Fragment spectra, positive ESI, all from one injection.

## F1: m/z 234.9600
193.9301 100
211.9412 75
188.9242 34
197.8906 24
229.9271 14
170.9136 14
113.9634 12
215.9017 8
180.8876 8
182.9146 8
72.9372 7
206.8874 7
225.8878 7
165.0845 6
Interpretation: Reads as inorganic or metal-containing ion. (p = 0.80). Retention 428 s.

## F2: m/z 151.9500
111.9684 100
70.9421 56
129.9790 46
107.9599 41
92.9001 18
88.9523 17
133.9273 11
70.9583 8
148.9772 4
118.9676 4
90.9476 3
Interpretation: Reads as inorganic or metal-containing ion. (p = 0.80). Retention 450 s.

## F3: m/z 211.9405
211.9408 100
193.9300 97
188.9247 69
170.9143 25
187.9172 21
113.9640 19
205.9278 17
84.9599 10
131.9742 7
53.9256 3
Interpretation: Reads as inorganic or metal-containing ion. (p = 0.80). Retention 435 s.

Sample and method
Instrument: Q Exactive
Run type: blank
Method: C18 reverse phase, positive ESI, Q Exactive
Data set: ABX 3D Mouse Plates 17-21
